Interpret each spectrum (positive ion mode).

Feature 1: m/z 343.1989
70.066 52 C4H8N+
84.082 19 C5H10N+
86.097 22 C5H12N+
110.071 23 C5H8N3+
120.081 87
125.071 36 C6H9N2O+
129.101 26
130.087 32 C6H12NO2+
136.076 35
144.080 21 C10H10N+ loss of C5H17N3O5
147.114 28 C6H15N2O2+ loss of C9H12N2O3
150.056 19 C8H8NO2+ loss of C7H19N3O3
155.082 83 C7H11N2O2+ loss of C8H16N2O3
162.092 20 C10H12NO+ loss of C5H15N3O4
175.117 19
181.098 14 C9H13N2O2+ loss of C6H14N2O3
183.077 21 C8H11N2O3+ loss of C7H16N2O2
184.110 15
185.093 17 C8H13N2O3+ loss of C7H14N2O2
207.115 46 C11H15N2O2+ loss of C4H12N2O3
229.155 99 C11H21N2O3+ loss of C4H6N2O2
230.157 16
235.118 30
239.141 32 C12H19N2O3+ loss of C3H8N2O2
248.161 16 C10H22N3O4+ loss of C5H5NO
267.135 51 C13H19N2O4+ loss of C2H8N2O
309.146 100
310.149 16
Likely formula C15H26N4O5 ([M+H]+, ion C15H27N4O5+). Confidence 0.96. Observed at 1.3 min.

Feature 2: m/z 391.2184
84.045 36 C4H6NO+
86.097 37 C5H12N+
102.055 50 C4H8NO2+
110.072 15 C5H8N3+
116.071 13 C5H10NO2+
120.080 15
129.065 19 C5H9N2O2+
130.086 100 C6H12NO2+
131.083 14 C5H11N2O2+
132.102 71 C6H14NO2+
141.067 23 C6H9N2O2+
143.117 48 C7H15N2O+
157.097 15 C7H13N2O2+
159.077 34 C6H11N2O3+
167.081 35 C8H11N2O2+
171.076 28 C7H11N2O3+
175.109 44 C7H15N2O3+
185.093 23 C8H13N2O3+
187.073 14 C7H11N2O4+
189.122 36 C8H17N2O3+
195.077 29 C9H11N2O3+ loss of C7H20N2O4
197.128 32 C10H17N2O2+ loss of C6H14N2O5
203.101 18 C8H15N2O4+ loss of C8H16N2O3
203.140 14 C9H19N2O3+ loss of C7H12N2O4
213.088 18 C9H13N2O4+ loss of C7H18N2O3
231.097 47 C9H15N2O5+ loss of C7H16N2O2
242.114 14 C10H16N3O4+ loss of C6H15NO3
243.134 32 C11H19N2O4+ loss of C5H12N2O3
Best ion formula, uncertain: C16H31N4O7+. Confidence 0.66. Observed at 1.1 min.
Possible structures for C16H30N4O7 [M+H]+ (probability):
  CC(C)CC(NC(=O)CNC(=O)C(NC(=O)C(N)C(C)O)C(C)O)C(=O)O (in silico): 0.08
  CCC(C)C(NC(=O)CNC(=O)C(NC(=O)C(N)C(C)O)C(C)O)C(=O)O (in silico): 0.05
  other: 0.87

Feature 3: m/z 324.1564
70.065 7 C4H8N+
74.061 10 C3H8NO+
84.045 6 C4H6NO+
86.061 7 C4H8NO+
86.098 11 C5H12N+
96.045 9 C5H6NO+
102.054 5 C4H8NO2+
110.072 18 C5H8N3+
112.087 6 C5H10N3+
113.071 16 C5H9N2O+
120.081 100
121.082 8
129.103 12
130.085 10 C6H12NO2+ loss of C9H10N2O3
131.082 25 C5H11N2O2+ loss of C10H11NO3
136.074 17
141.066 9 C6H9N2O2+ loss of C9H13NO3
144.082 6 C10H10N+ loss of C5H12N2O5
147.113 10 C6H15N2O2+ loss of C9H7NO3
149.058 6
158.095 5
166.087 41 C9H12NO2+ loss of C6H10N2O3
167.090 5
175.120 12
207.113 5 C11H15N2O2+ loss of C4H7NO3
213.121 7 C10H17N2O3+ loss of C5H5NO2
244.162 8
253.122 8
[M+H]+ of C15H21N3O5; a weak lead is Gly-Thr-Phe, CC(O)C(NC(=O)CN)C(=O)NC(Cc1ccccc1)C(=O)O or something close to it. Confidence 0.59. Observed at 1.2 min.
Possible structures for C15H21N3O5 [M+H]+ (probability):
  Gly-Thr-Phe, CC(O)C(NC(=O)CN)C(=O)NC(Cc1ccccc1)C(=O)O: 0.59
  Thr-Gly-Phe, CC(O)C(N)C(=O)NCC(=O)NC(Cc1ccccc1)C(=O)O: 0.05
  other: 0.36

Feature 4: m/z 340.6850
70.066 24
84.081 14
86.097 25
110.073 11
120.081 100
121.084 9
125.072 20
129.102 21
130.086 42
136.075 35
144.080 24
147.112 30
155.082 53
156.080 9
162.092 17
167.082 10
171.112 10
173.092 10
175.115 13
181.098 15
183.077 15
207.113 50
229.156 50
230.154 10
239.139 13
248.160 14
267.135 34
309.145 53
Low-mass fragments fit 86.097 C5H12N+, 84.081 C5H10N+, 70.066 C4H8N+. Observed at 1.4 min.

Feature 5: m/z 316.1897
70.066 53 C4H8N+
84.045 29 C4H6NO+
84.081 16 C5H10N+
86.097 100 C5H12N+
102.055 19 C4H8NO2+
104.053 12
110.072 30 C5H8N3+
115.089 13 C5H11N2O+
116.071 26 C5H10NO2+
120.080 22
129.102 39
130.088 33 C6H12NO2+ loss of C8H14N2O3
132.103 23 C6H14NO2+ loss of C8H12N2O3
141.064 18 C6H9N2O2+ loss of C8H17NO3
141.102 15 C7H13N2O+ loss of C7H13NO4
142.123 12 C8H16NO+ loss of C6H10N2O4
143.118 21 C7H15N2O+ loss of C7H11NO4
147.114 27 C6H15N2O2+ loss of C8H11NO3
155.080 12 C7H11N2O2+ loss of C7H15NO3
157.098 54 C7H13N2O2+ loss of C7H13NO3
158.094 28
159.086 10
175.120 66
185.094 17 C8H13N2O3+ loss of C6H13NO2
187.146 21 C9H19N2O2+ loss of C5H7NO3
203.103 15 C8H15N2O4+ loss of C6H11NO
229.155 90 C11H21N2O3+ loss of C3H5NO2
269.124 10
Best ion formula, uncertain: C14H26N3O5+. This scan alone may not settle the call. Confidence 0.57. Observed at 1.1 min.
Possible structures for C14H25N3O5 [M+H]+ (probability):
  Ser-Pro-Ile, CCC(C)C(NC(=O)C1CCCN1C(=O)C(N)CO)C(=O)O: 0.16
  Ser-Pro-Leu, CC(C)CC(NC(=O)C1CCCN1C(=O)C(N)CO)C(=O)O: 0.05
  other: 0.79

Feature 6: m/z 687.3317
86.097 41 C5H12N+
101.072 11 C4H9N2O+
183.152 20
185.093 51 C8H13N2O3+
196.061 21
203.104 13
213.088 95
216.098 19
226.084 12
234.109 14
242.149 17
243.109 13
244.092 11
308.161 19
326.172 56
327.131 38
328.115 37
339.205 12
343.200 23
344.158 59
345.143 34
362.167 52
454.231 78
455.234 16
523.250 16
568.273 31 C24H38N7O9+ loss of C4H9NO3
670.304 14 C28H44N7O12+ loss of NH3
687.330 100 C28H47N8O12+ precursor
Likely formula C28H46N8O12 ([M+H]+, ion C28H47N8O12+). Confidence 0.88. Observed at 1.2 min.

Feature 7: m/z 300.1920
70.066 28 C4H8N+
72.082 4
84.082 4
86.097 14 C5H12N+
102.058 2
110.071 18 C5H8N3+ loss of C9H18O4
116.071 3
119.034 3
120.079 10
129.102 8
130.085 8 C6H12NO2+ loss of C8H14N2O2
132.102 3
136.062 100 C4H10NO4+ loss of C10H16N2
137.064 8
141.102 15 C7H13N2O+ loss of C7H13NO3
142.087 2
143.120 2
147.114 6 C6H15N2O2+ loss of C8H11NO2
156.079 4
169.097 6 C8H13N2O2+ loss of C6H13NO2
175.117 7
183.148 6 C10H19N2O+ loss of C4H7NO3
185.166 4
187.107 4 C8H15N2O3+ loss of C6H11NO
201.124 3
203.105 3
229.155 70 C11H21N2O3+ loss of C3H5NO
230.159 13
Best ion formula, uncertain: C14H26N3O4+. Confidence 0.51. Observed at 1.1 min.
Possible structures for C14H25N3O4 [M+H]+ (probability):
  Ala-Pro-Ile, CCC(C)C(NC(=O)C1CCCN1C(=O)C(C)N)C(=O)O: 0.08
  Ala-Pro-Leu, CC(C)CC(NC(=O)C1CCCN1C(=O)C(C)N)C(=O)O: 0.04
  other: 0.88

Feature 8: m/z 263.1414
70.066 58 C4H8N+ loss of C10H11NO3
72.081 9 C4H10N+ loss of C10H9NO3
84.045 20 C4H6NO+ loss of C10H13NO2
84.081 46 C5H10N+ loss of C9H9NO3
85.085 6
86.097 94 C5H12N+ loss of C9H7NO3
87.097 7
91.054 24 C7H7+ loss of C7H12N2O3
103.054 7 C8H7+ loss of C6H12N2O3
104.054 22
110.071 44
118.065 6 C8H8N+ loss of C6H11NO3
119.052 13
120.081 100
124.112 5 C8H14N+ loss of C6H5NO3
129.102 28
130.051 11 C5H8NO3+ loss of C9H11N
130.084 21
133.032 23
136.075 62
147.113 14 C6H15N2O2+ loss of C8H4O
150.058 19
156.077 11
158.090 5
159.093 13 C10H11N2+ loss of C4H8O3
175.122 13 C11H15N2+ loss of C3H4O3
187.145 6
263.140 7 C14H19N2O3+ precursor
Likely formula C14H18N2O3 ([M+H]+, ion C14H19N2O3+). Confidence 0.73. Observed at 1.3 min.

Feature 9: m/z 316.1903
70.066 40 C4H8N+
84.045 31 C4H6NO+
84.081 18 C5H10N+
86.096 100 C5H12N+
102.056 18 C4H8NO2+
110.072 43 C5H8N3+
116.070 32 C5H10NO2+
120.081 22
129.066 10 C5H9N2O2+ loss of C9H17NO3
129.101 39
130.087 27 C6H12NO2+ loss of C8H14N2O3
132.100 22
136.075 14
141.066 12 C6H9N2O2+ loss of C8H17NO3
143.118 19 C7H15N2O+ loss of C7H11NO4
147.113 23 C6H15N2O2+ loss of C8H11NO3
157.099 43 C7H13N2O2+ loss of C7H13NO3
158.093 27 C6H12N3O2+ loss of C8H14O3
175.120 58
185.092 15 C8H13N2O3+ loss of C6H13NO2
187.143 10 C9H19N2O2+ loss of C5H7NO3
197.130 10 C10H17N2O2+ loss of C4H9NO3
203.102 13 C8H15N2O4+ loss of C6H11NO
229.155 88 C11H21N2O3+ loss of C3H5NO2
230.157 10
257.162 11
258.147 10 C11H20N3O4+ loss of C3H6O
269.129 10
Best ion formula, uncertain: C14H26N3O5+. This scan alone may not settle the call. Confidence 0.59. Observed at 1.1 min.
Possible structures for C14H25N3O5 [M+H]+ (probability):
  Ser-Pro-Ile, CCC(C)C(NC(=O)C1CCCN1C(=O)C(N)CO)C(=O)O: 0.16
  Ser-Pro-Leu, CC(C)CC(NC(=O)C1CCCN1C(=O)C(N)CO)C(=O)O: 0.05
  other: 0.79

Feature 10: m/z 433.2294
72.081 16 C4H10N+
84.045 12 C4H6NO+
86.097 33 C5H12N+
102.054 14 C4H8NO2+
110.072 27 C5H8N3+
126.055 17 C6H8NO2+
130.050 13 C5H8NO3+
132.102 12 C6H14NO2+
136.076 69
137.079 11
140.073 13
141.066 12 C6H9N2O2+
147.075 25 C5H11N2O3+
150.058 12
154.050 19 C7H8NO3+
157.060 12 C6H9N2O3+
157.135 13 C8H17N2O+
158.093 12 C6H12N3O2+
169.063 11
171.077 24 C7H11N2O3+
189.088 100 C7H13N2O4+
195.086 14
201.122 14 C9H17N2O3+
212.108 12 C14H14NO+
217.082 87 C8H13N2O5+
217.155 18 C10H21N2O3+
218.085 12
252.110 14 C9H18NO7+ loss of C9H15N3O
Likely formula C18H32N4O8 ([M+H]+, ion C18H33N4O8+). Confidence 0.79. Observed at 1.2 min.
Possible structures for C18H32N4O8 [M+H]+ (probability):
  CC(C)C(NC(=O)C(NC(=O)C(CCC(=O)O)NC(=O)C(N)CO)C(C)C)C(=O)O (in silico): 0.11
  CC(C)C(NC(=O)C(NC(=O)C(NC(=O)C(N)CC(=O)O)C(C)O)C(C)C)C(=O)O (in silico): 0.03
  other: 0.86

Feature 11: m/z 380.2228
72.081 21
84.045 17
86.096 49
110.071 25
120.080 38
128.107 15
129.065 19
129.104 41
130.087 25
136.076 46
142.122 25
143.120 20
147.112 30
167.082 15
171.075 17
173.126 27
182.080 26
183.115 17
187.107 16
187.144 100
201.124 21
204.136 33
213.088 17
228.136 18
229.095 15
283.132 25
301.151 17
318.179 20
Low-mass fragments fit 147.112 C6H15N2O2+, 86.096 C5H12N+, 84.045 C4H6NO+, 72.081 C4H10N+. Observed at 1.3 min.

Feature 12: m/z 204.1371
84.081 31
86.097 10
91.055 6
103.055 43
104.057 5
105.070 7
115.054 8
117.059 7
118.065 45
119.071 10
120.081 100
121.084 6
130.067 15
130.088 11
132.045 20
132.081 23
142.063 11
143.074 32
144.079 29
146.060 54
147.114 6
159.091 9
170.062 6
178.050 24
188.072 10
Ranked ion formulas (unconfirmed): C13H18NO+ (score 0.49, explains 82%). Low-mass fragments fit 86.097 C5H12N+, 84.081 C5H10N+. Observed at 1.0 min.

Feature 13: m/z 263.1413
70.065 89 C4H8N+ loss of C10H11NO3
84.046 11 C4H6NO+ loss of C10H13NO2
84.081 36 C5H10N+ loss of C9H9NO3
86.097 100 C5H12N+ loss of C9H7NO3
87.098 8
91.054 15 C7H7+ loss of C7H12N2O3
102.055 8 C4H8NO2+ loss of C10H11NO
104.054 19
110.071 43
116.072 6 C5H10NO2+ loss of C9H9NO
119.048 8 C8H7O+ loss of C6H12N2O2
120.081 75
121.084 11
124.114 8
129.103 36
130.056 6
130.088 14 C6H12NO2+ loss of C8H7NO
133.033 19
136.076 62
143.119 7 C7H15N2O+ loss of C7H4O2
147.113 13 C6H15N2O2+ loss of C8H4O
150.059 16
156.076 6
159.093 13 C10H11N2+ loss of C4H8O3
169.134 6
175.114 6
221.105 7
263.143 8
Likely formula C14H18N2O3 ([M+H]+, ion C14H19N2O3+). Confidence 0.73. Observed at 1.3 min.

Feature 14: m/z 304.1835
70.066 12 C4H8N+
72.082 12 C4H10N+
74.060 25 C3H8NO+
84.044 11 C4H6NO+
84.081 23 C5H10N+
86.097 38 C5H12N+
100.076 18 C5H10NO+
101.071 23 C4H9N2O+
110.068 18
113.071 9 C5H9N2O+ loss of C8H17NO4
120.081 29
127.089 14
129.103 50
130.086 25 C6H12NO2+ loss of C7H14N2O3
132.102 54 C6H14NO2+ loss of C7H12N2O3
133.033 11
136.076 63
137.080 8
143.082 11 C6H11N2O2+ loss of C7H15NO3
145.097 100 C6H13N2O2+ loss of C7H13NO3
146.101 11
147.113 31 C6H15N2O2+ loss of C7H11NO3
150.059 18
173.093 13 C7H13N2O3+ loss of C6H13NO2
187.144 9 C9H19N2O2+ loss of C4H7NO3
201.123 11 C9H17N2O3+ loss of C4H9NO2
203.138 13 C9H19N2O3+ loss of C4H7NO2
244.165 22 C11H22N3O3+ loss of C2H4O2
Best ion formula, uncertain: C13H26N3O5+. This scan alone may not settle the call. Confidence 0.67. Observed at 1.0 min.
Possible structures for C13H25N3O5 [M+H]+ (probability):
  Ala-Thr-Leu, CC(C)CC(NC(=O)C(NC(=O)C(C)N)C(C)O)C(=O)O: 0.11
  Ala-Thr-Ile, CCC(C)C(NC(=O)C(NC(=O)C(C)N)C(C)O)C(=O)O: 0.04
  other: 0.85

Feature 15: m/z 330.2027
70.066 23 C4H8N+
72.082 12 C4H10N+
84.045 8 C4H6NO+
84.081 10 C5H10N+
86.096 20 C5H12N+
110.070 14 C5H8N3+
120.081 19
127.087 10 C6H11N2O+
129.103 31
130.087 11 C6H12NO2+
136.076 16
147.076 9 C5H11N2O3+ loss of C10H17NO2
152.072 10 C8H10NO2+ loss of C7H18N2O3
153.105 7
155.082 10 C7H11N2O2+ loss of C8H17NO3
157.134 8 C8H17N2O+ loss of C7H11NO4
159.090 12
169.098 7 C8H13N2O2+ loss of C7H15NO3
171.113 21 C8H15N2O2+ loss of C7H13NO3
175.119 8
187.107 24 C8H15N2O3+ loss of C7H13NO2
198.079 7
199.108 8 C9H15N2O3+ loss of C6H13NO2
215.101 7 C9H15N2O4+ loss of C6H13NO
229.156 100 C11H21N2O3+ loss of C4H7NO2
230.159 13
233.114 12 C9H17N2O5+ loss of C6H11N
244.130 16 C10H18N3O4+ loss of C5H10O
Likely formula C15H27N3O5 ([M+H]+, ion C15H28N3O5+). Confidence 0.94. Observed at 1.3 min.
Possible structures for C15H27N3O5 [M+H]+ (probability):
  Thr-Pro-Ile, CCC(C)C(NC(=O)C1CCCN1C(=O)C(N)C(C)O)C(=O)O: 0.30
  Thr-Pro-Leu, CC(C)CC(NC(=O)C1CCCN1C(=O)C(N)C(C)O)C(=O)O: 0.06
  other: 0.64

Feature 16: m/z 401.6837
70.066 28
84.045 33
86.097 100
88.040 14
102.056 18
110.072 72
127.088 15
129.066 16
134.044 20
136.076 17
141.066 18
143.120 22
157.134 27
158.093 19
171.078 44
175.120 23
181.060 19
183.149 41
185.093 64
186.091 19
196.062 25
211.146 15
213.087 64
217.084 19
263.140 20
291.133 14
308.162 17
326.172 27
Low-mass fragments fit 102.056 C4H8NO2+, 88.040 C3H6NO2+, 86.097 C5H12N+, 84.045 C4H6NO+, 70.066 C4H8N+. Observed at 1.1 min.

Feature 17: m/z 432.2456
72.082 21 C4H10N+
86.097 29 C5H12N+
110.072 23 C5H8N3+
126.055 21 C6H8NO2+
130.050 25 C5H8NO3+
132.103 40 C6H14NO2+
136.076 66
140.071 80 C7H10NO2+
143.117 19 C7H15N2O+
145.097 29 C6H13N2O2+
147.078 41 C5H11N2O3+
167.085 17 C13H11+
171.077 26 C7H11N2O3+
171.113 17 C8H15N2O2+
173.092 18 C7H13N2O3+
184.108 67 C8H14N3O2+
185.093 48 C8H13N2O3+
189.087 100 C7H13N2O4+
194.094 21 C9H12N3O2+
195.080 31 C14H11O+
202.119 29 C8H16N3O3+
203.138 24
212.104 49 C9H14N3O3+
217.082 77 C8H13N2O5+
217.155 17 C10H21N2O3+
230.114 21 C9H16N3O4+
283.141 23
414.234 25 C18H32N5O6+ loss of H2O
Likely formula C18H33N5O7 ([M+H]+, ion C18H34N5O7+). Confidence 0.88. Observed at 1.3 min.
Possible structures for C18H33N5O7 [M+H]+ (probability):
  CC(C)CC(NC(=O)C(C)NC(=O)C(NC(=O)C(N)CCC(N)=O)C(C)O)C(=O)O (in silico): 0.07
  CCC(C)C(NC(=O)C(C)NC(=O)C(NC(=O)C(N)CCC(N)=O)C(C)O)C(=O)O (in silico): 0.05
  other: 0.88

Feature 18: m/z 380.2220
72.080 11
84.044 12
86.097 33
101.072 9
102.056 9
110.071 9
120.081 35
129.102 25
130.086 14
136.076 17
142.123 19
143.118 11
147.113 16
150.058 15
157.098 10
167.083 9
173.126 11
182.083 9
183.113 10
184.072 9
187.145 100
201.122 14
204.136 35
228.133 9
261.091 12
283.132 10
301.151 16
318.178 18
Low-mass fragments fit 102.056 C4H8NO2+, 101.072 C4H9N2O+, 86.097 C5H12N+, 72.080 C4H10N+. Observed at 1.3 min.

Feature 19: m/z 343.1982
70.066 42 C4H8N+
84.045 11 C4H6NO+
86.097 32 C5H12N+
110.023 12 C5H4NO2+
110.071 18 C5H8N3+
120.081 74
125.071 29 C6H9N2O+
129.102 19
130.086 41 C6H12NO2+
136.076 21
144.078 20 C5H10N3O2+ loss of C10H17NO3
147.113 24 C6H15N2O2+ loss of C9H12N2O3
153.067 14 C7H9N2O2+ loss of C8H18N2O3
155.082 70 C7H11N2O2+ loss of C8H16N2O3
156.080 12 C11H10N+ loss of C4H17N3O5
162.092 23 C10H12NO+ loss of C5H15N3O4
171.113 15 C8H15N2O2+ loss of C7H12N2O3
173.094 14
175.117 15
183.077 18 C8H11N2O3+ loss of C7H16N2O2
207.113 47 C11H15N2O2+ loss of C4H12N2O3
229.155 69 C11H21N2O3+ loss of C4H6N2O2
230.157 12
239.141 20 C12H19N2O3+ loss of C3H8N2O2
248.160 16 C10H22N3O4+ loss of C5H5NO
267.134 56 C13H19N2O4+ loss of C2H8N2O
309.145 100
310.149 11
Likely formula C15H26N4O5 ([M+H]+, ion C15H27N4O5+). Confidence 0.97. Observed at 1.4 min.

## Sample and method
Species: Mus musculus
Instrument: impact
Study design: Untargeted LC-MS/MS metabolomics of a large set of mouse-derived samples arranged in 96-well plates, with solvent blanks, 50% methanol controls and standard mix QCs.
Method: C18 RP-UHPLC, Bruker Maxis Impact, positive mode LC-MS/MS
